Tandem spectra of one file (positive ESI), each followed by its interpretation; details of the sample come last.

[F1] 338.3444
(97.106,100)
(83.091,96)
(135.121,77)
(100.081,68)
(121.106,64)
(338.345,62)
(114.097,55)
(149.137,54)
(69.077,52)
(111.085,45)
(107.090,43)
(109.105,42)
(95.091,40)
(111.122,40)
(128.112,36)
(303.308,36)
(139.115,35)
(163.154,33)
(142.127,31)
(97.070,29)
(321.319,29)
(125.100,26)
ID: Ion formula C22H44NO+; adduct and structure open. This scan alone may not settle the call. Much of the strong signal is not assigned to this ion. It comes off at 8.0 min.

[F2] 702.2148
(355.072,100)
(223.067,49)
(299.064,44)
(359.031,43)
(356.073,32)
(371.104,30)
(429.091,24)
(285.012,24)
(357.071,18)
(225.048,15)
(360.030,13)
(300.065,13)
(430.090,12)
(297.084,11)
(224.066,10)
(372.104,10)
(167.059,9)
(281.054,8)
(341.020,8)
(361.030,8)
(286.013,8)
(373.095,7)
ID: Likely siloxane background ion. Estimated probability 0.95. It comes off at 8.1 min.

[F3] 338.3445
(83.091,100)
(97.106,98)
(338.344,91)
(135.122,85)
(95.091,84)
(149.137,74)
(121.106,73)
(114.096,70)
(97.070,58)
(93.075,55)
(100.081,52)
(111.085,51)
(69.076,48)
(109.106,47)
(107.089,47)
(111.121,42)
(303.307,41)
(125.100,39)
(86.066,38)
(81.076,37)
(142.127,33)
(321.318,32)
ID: Ion formula probably C22H44NO+. Much of the strong signal is not assigned to this ion. It comes off at 8.1 min.

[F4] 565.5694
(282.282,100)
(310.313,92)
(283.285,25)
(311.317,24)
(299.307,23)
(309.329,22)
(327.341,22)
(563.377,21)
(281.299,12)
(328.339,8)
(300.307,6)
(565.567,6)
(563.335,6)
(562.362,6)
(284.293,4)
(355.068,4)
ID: Ion formula probably C36H73N2O2+. This scan alone may not settle the call. It comes off at 8.3 min.

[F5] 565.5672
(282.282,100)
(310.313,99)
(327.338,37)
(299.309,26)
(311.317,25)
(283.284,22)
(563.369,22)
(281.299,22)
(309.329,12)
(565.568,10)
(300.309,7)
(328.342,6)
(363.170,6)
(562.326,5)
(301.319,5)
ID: Ion formula C36H73N2O2+; adduct and structure open. This scan alone may not settle the call. Much of the strong signal is not assigned to this ion. It comes off at 8.4 min.

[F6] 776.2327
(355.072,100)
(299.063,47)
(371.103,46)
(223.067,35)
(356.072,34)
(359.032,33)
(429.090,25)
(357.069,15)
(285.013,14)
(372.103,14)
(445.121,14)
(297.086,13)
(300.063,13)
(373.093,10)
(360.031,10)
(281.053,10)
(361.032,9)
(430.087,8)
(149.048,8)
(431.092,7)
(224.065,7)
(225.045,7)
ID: Likely siloxane background ion. Estimated probability 0.95. It comes off at 8.5 min.

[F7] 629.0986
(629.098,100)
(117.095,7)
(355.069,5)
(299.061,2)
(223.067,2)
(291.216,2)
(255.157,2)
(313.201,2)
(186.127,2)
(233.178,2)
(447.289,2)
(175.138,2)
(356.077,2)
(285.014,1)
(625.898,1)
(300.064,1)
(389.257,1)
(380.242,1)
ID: Likely siloxane background ion. This scan alone may not settle the call. Estimated probability 0.86. It comes off at 9.1 min.

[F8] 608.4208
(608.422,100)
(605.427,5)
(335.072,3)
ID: Ion formula probably C36H60NNaO3P+. This ion alone may not settle the call. It comes off at 9.3 min.

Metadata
Organism: Staphylococcus aureus
MS platform: maXis
Preparation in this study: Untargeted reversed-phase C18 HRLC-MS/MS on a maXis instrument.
Method: RP-C18 untargeted HRLC-MS/MS, maXis
Medium: CA-MHB
Project: UCSD U01 iARM Set01 COM01 CA-MHB Metabolomics Untargeted RP-C18
Accession: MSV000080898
